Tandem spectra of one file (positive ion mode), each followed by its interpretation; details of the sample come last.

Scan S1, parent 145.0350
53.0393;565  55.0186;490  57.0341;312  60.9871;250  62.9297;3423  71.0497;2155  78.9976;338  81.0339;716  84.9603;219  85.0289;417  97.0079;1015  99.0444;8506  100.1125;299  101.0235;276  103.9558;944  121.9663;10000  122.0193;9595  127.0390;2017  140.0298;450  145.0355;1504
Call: Unassigned. Retention time: 370 s.

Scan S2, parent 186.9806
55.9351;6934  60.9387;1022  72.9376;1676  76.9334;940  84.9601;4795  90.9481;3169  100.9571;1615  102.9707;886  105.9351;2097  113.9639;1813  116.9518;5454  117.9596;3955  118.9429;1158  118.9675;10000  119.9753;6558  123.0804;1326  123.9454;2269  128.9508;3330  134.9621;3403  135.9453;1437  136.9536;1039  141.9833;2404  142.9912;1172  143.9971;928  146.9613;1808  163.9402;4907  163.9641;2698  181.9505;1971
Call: Likely inorganic or metal-containing ion. Retention time: 371 s.

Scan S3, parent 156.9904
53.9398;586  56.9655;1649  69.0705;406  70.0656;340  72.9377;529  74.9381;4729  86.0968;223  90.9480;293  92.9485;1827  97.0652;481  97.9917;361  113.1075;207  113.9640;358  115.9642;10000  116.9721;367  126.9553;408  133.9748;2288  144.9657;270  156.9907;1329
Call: Likely inorganic or metal-containing ion. Retention time: 371 s.

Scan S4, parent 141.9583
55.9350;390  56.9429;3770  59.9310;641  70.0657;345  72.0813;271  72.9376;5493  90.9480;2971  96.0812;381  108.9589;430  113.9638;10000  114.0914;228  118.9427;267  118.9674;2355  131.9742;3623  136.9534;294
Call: Likely inorganic or metal-containing ion. Retention time: 372 s.

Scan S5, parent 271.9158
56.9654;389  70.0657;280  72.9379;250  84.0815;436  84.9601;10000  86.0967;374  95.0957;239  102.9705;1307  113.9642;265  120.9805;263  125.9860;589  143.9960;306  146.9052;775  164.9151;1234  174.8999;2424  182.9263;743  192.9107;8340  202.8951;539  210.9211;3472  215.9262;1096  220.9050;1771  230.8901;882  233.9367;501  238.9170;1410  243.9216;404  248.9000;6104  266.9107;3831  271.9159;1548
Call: Likely inorganic or metal-containing ion. Retention time: 372 s.

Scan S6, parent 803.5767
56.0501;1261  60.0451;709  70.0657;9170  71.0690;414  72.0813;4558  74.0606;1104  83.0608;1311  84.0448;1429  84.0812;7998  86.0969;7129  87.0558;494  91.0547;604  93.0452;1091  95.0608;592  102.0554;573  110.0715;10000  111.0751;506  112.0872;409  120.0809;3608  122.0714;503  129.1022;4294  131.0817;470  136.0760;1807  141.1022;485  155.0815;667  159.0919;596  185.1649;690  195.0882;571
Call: Fragments with one fitting formula: 159.0919 C10H11N2+, 136.0760 C8H10NO+, 122.0714 C6H8N3+, 120.0809 C8H10N+, 110.0715 C5H8N3+, 102.0554 C4H8NO2+, 95.0608 C5H7N2+, 93.0452 C5H5N2+, 91.0547 C7H7+, 86.0969 C5H12N+, 84.0812 C5H10N+, 84.0448 C4H6NO+, 83.0608 C4H7N2+, 74.0606 C3H8NO+, 72.0813 C4H10N+, 70.0657 C4H8N+, 60.0451 C2H6NO+, 56.0501 C3H6N+. Possible markers: 136.0760 (tyrosine immonium), 120.0809 (phenylalanine immonium), 110.0715 (histidine immonium). Retention time: 372 s.

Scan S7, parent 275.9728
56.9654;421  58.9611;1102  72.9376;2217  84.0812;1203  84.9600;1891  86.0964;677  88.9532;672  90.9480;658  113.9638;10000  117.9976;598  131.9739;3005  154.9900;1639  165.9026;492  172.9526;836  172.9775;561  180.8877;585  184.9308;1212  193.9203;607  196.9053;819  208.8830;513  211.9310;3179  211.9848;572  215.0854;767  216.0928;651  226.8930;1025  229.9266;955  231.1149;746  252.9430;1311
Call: Likely inorganic or metal-containing ion. Retention time: 373 s.

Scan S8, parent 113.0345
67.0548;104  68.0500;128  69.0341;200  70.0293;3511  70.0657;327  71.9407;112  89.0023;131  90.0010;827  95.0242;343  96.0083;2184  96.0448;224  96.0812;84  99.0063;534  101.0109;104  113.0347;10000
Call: [M+H]+ of C4H4N2O2, probably Uracil, O=c1cc[nH]c(=O)[nH]1. Retention time: 373 s.
Peaks: 70.0293 C3H4NO+ loss of HNCO; 95.0242 C4H3N2O+ loss of H2O; 96.0083 C4H2NO2+ loss of NH3; 113.0347 C4H5N2O2+ (precursor)
Ranked candidates for C4H4N2O2 [M+H]+: Uracil, O=c1cc[nH]c(=O)[nH]1 (0.70); something else (0.30)

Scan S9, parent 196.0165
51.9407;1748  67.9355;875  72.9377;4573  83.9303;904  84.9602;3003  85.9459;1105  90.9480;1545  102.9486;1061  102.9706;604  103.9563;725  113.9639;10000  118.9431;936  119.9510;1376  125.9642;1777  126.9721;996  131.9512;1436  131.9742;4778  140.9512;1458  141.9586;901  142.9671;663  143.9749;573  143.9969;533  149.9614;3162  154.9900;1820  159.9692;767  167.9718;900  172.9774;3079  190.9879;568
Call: Likely inorganic or metal-containing ion. Retention time: 373 s.

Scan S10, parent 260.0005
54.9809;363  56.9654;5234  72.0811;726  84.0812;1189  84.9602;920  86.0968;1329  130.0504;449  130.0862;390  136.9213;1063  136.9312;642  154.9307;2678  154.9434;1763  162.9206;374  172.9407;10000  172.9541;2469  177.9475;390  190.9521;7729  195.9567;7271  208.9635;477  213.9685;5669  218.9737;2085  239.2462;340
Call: Likely inorganic or metal-containing ion. Retention time: 373 s.

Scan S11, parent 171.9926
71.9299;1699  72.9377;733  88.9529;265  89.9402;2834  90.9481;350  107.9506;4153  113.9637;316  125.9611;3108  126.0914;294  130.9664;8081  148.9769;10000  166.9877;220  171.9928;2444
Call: Likely inorganic or metal-containing ion. Retention time: 374 s.

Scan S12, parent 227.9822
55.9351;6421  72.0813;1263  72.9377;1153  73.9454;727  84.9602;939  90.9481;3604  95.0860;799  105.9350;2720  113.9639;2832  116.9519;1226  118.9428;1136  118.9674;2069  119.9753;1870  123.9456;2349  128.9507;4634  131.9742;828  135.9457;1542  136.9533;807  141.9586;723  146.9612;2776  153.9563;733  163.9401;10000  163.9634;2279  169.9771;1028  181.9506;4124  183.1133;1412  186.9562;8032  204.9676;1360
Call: Likely inorganic or metal-containing ion. Retention time: 374 s.

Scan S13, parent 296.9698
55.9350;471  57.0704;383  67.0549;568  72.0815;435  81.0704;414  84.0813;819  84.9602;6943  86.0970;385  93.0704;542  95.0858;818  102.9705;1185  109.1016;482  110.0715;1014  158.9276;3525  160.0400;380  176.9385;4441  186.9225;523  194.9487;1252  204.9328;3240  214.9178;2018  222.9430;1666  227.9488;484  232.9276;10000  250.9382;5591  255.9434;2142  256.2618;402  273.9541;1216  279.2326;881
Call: Likely inorganic or metal-containing ion. Retention time: 374 s.

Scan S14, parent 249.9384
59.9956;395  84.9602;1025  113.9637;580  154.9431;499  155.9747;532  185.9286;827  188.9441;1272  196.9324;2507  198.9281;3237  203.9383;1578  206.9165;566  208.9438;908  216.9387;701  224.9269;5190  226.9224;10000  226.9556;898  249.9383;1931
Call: Likely inorganic or metal-containing ion. Retention time: 375 s.

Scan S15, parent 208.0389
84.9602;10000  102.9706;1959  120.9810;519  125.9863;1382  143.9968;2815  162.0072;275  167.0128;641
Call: Reads as calcium adduct ion (CaC7H10N3O2+). Retention time: 376 s.

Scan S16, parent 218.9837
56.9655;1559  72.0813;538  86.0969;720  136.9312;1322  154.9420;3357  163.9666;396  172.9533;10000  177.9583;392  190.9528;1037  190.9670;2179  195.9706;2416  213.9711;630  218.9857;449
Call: Likely inorganic or metal-containing ion. Retention time: 376 s.

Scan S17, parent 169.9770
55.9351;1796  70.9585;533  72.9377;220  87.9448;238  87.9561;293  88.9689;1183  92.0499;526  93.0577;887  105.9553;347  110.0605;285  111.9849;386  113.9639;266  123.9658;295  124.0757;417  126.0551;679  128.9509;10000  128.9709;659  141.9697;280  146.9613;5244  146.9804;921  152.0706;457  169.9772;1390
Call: Likely inorganic or metal-containing ion. Retention time: 376 s.

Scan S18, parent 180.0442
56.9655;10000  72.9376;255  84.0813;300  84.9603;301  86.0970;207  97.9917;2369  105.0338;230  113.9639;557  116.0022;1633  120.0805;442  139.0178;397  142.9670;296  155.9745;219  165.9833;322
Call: Reads as calcium adduct ion (CaC6H10N3O+). Retention time: 376 s.

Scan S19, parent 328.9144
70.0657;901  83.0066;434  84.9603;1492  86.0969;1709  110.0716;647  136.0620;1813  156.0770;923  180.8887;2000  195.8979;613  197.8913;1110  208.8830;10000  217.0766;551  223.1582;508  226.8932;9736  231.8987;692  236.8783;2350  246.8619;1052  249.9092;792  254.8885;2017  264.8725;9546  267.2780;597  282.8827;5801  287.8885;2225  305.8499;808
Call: Likely inorganic or metal-containing ion. Retention time: 377 s.

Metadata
Organism or sample type: Golden Syrian hamster
Instrument: Q Exactive Plus
Material: spleen
Health: infected with Leishmania donovani
Method: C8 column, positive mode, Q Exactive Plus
Treatment: no antibiotics
Data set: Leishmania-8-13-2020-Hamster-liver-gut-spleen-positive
